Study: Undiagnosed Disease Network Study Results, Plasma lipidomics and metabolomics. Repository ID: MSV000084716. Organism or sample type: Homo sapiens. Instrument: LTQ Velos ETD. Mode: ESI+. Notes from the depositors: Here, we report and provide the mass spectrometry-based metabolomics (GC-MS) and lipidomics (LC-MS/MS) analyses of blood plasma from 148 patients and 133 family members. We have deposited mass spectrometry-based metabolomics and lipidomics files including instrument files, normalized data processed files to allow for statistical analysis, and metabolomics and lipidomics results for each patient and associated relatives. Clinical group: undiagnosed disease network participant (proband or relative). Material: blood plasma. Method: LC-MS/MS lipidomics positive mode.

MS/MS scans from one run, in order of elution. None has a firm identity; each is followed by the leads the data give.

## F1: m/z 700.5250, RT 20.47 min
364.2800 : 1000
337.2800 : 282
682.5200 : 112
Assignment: Tentative composition C39H75NO7P+. A better scan would help confirm this.

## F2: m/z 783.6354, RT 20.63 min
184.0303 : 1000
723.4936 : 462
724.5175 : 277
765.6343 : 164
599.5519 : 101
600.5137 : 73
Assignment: Probably SM 40:3;O2, C45H87N2O6P, as [M+H]+. A better scan would help confirm this.

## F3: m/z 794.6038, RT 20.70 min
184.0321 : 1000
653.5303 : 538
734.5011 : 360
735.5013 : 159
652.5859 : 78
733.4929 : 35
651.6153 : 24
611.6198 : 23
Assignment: Tentative composition C46H85NO7P+. A better scan would help confirm this.

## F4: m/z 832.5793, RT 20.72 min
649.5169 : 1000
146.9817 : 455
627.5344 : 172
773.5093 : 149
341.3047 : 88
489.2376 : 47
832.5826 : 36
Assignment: A weak lead: PC 38:4, C46H84NO8P, [M+Na]+.
Peaks:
m/z 832.5826 C46H84NNaO8P+ (precursor)
m/z 773.5093 C43H75NaO8P+ loss of C3H9N
m/z 627.5344 C41H71O4+
m/z 489.2376 C25H39NaO6P+
m/z 341.3047 C21H41O3+
m/z 146.9817 C2H5NaO4P+

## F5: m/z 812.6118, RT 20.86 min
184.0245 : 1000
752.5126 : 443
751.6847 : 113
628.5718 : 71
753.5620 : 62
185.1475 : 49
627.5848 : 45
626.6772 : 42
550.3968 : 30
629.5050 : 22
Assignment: Likely formula C46H86NO8P ([M+H]+, ion C46H87NO8P+). A better scan would help confirm this.
Peaks:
m/z 627.5848 C39H80O3P+
m/z 184.0245 C7H6NO5+

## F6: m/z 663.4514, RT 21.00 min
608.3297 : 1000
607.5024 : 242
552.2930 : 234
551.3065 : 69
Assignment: Ion formula C42H64O4P+; adduct and structure open. A better scan would help confirm this. Much of the strong signal is not assigned to this ion.

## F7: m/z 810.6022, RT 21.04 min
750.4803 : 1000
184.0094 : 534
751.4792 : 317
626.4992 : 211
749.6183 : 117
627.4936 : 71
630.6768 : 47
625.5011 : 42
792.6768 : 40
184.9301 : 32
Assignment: Tentative composition C46H85NO8P+. A better scan would help confirm this. Much of the strong signal is not assigned to this ion.

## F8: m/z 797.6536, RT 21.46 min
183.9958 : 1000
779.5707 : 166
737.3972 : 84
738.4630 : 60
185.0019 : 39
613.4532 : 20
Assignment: Tentative composition C46H90N2O6P+. A better scan would help confirm this.

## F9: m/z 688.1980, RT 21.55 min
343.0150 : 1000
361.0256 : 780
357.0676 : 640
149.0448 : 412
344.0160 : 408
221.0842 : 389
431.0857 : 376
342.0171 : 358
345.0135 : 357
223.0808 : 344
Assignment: Fragments with one fitting formula: 149.0448 C5H9O5+.

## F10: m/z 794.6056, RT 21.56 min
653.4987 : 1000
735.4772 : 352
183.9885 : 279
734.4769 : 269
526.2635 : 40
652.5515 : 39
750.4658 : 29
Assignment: Tentative composition C46H85NO7P+. A better scan would help confirm this. Much of the strong signal is not assigned to this ion.

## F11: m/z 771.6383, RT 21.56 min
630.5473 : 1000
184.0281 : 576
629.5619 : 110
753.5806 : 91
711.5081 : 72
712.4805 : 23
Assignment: A weak lead: SM 39:2;O2, C44H87N2O6P, [M+H]+. A better scan would help confirm this.
Peaks:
m/z 629.5619 C38H78O4P+
m/z 184.0281 C8H9O3P+•

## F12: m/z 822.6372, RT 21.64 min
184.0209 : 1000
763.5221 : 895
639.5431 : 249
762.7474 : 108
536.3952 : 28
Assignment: Tentative composition C48H89NO7P+. A better scan would help confirm this. Much of the strong signal is not assigned to this ion.

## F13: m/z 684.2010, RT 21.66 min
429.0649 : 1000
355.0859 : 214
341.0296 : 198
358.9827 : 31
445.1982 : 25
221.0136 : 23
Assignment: Likely siloxane background ion. A better scan would help confirm this.

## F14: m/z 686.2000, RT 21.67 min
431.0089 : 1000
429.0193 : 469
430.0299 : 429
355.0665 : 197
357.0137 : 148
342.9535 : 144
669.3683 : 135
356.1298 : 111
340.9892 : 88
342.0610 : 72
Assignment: Likely siloxane background ion. A better scan would help confirm this.

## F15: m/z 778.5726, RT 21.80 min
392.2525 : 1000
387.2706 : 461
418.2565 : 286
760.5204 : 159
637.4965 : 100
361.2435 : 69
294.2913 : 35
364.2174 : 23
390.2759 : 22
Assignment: Ion formula C45H81NO7P+; adduct and structure open. A better scan would help confirm this.

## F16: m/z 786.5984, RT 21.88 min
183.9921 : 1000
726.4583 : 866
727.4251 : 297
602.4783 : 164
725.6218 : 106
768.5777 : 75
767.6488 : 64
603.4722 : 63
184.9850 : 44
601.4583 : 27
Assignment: Tentative composition C44H85NO8P+.

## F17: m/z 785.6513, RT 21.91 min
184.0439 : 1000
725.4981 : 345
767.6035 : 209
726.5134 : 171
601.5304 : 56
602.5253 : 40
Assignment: Probably SM 40:2;O2, C45H89N2O6P, as [M+H]+.
Peaks:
m/z 602.5253 C35H73NO4P+
m/z 601.5304 C36H74O4P+

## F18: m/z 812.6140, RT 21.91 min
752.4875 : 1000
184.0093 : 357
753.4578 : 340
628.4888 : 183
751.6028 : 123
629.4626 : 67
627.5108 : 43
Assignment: Tentative composition C46H87NO8P+. Much of the strong signal is not assigned to this ion.

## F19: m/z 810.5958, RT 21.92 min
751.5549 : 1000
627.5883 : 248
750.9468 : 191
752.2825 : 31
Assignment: Ion formula C44H86NNaO8P+; adduct and structure open. A better scan would help confirm this.

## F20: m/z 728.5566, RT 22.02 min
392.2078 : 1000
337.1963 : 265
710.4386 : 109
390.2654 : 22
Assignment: Tentative composition C41H79NO7P+.

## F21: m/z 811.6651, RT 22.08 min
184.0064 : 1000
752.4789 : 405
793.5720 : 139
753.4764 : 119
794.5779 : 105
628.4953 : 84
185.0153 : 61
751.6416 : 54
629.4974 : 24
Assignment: Probably SM 42:3;O2, C47H91N2O6P, as [M+H]+. A better scan would help confirm this.

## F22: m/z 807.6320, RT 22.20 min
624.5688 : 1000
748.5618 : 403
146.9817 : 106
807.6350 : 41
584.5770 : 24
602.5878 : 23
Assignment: A weak lead: SM 40:2;O2, C45H89N2O6P, [M+Na]+.
Peaks:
m/z 807.6350 C45H89N2NaO6P+ (precursor)
m/z 748.5618 C42H80NNaO6P+ loss of C3H9N
m/z 146.9817 C2H5NaO4P+

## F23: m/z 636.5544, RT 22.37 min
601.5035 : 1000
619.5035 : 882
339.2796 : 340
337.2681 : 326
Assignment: Ion formula C39H74NO5+; adduct and structure open. A better scan would help confirm this.

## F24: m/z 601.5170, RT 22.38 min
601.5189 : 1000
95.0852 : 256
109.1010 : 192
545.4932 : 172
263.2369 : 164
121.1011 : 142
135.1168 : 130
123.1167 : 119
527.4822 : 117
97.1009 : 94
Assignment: Tentative composition C39H69O4+.
Peaks:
m/z 601.5189 C39H69O4+ (precursor)
m/z 545.4932 C36H65O3+ loss of C3H4O
m/z 527.4822 C36H63O2+ loss of C3H6O2
m/z 263.2369 C18H31O+
m/z 135.1168 C10H15+
m/z 123.1167 C9H15+
m/z 121.1011 C9H13+
m/z 109.1010 C8H13+
m/z 97.1009 C7H13+
m/z 95.0852 C7H11+

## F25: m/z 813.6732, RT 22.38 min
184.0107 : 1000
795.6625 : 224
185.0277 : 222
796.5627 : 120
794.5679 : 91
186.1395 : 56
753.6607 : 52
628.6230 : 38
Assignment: Tentative composition C47H92N2O6P+. The selected precursor is its M+2 isotope peak.

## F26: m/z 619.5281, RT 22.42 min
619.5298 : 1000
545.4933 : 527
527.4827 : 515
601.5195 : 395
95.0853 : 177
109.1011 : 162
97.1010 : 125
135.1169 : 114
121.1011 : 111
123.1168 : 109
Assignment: Tentative composition C39H71O5+.
Peaks:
m/z 619.5298 C39H71O5+ (precursor)
m/z 601.5195 C39H69O4+ loss of H2O
m/z 545.4933 C36H65O3+ loss of C3H6O2
m/z 527.4827 C36H63O2+ loss of C3H8O3
m/z 135.1169 C10H15+
m/z 123.1168 C9H15+
m/z 121.1011 C9H13+
m/z 109.1011 C8H13+
m/z 97.1010 C7H13+
m/z 95.0853 C7H11+

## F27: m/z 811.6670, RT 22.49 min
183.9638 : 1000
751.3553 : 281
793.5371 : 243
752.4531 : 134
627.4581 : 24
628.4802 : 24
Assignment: Tentative composition C47H92N2O6P+. A better scan would help confirm this. Much of the strong signal is not assigned to this ion.

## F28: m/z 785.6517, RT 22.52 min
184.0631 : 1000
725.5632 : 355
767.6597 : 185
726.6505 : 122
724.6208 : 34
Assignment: A weak lead: SM 40:2;O2, C45H89N2O6P, [M+H]+.
Peaks:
m/z 726.6505 C44H89NO4P+ loss of CHNO2
m/z 184.0631 C11H8N2O+•

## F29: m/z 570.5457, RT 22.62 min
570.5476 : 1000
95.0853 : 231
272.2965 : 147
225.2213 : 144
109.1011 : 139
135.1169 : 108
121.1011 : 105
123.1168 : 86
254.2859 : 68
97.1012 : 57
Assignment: Tentative composition C35H72NO4+. A better scan would help confirm this.
Peaks:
m/z 570.5476 C35H72NO4+ (precursor)
m/z 225.2213 C15H29O+
m/z 135.1169 C10H15+
m/z 123.1168 C9H15+
m/z 121.1011 C9H13+
m/z 109.1011 C8H13+
m/z 97.1012 C7H13+
m/z 95.0853 C7H11+

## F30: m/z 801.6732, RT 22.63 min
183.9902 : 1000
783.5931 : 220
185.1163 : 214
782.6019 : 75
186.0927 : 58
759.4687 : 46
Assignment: Tentative composition C46H92N2O6P+. The selected precursor is its M+2 isotope peak.
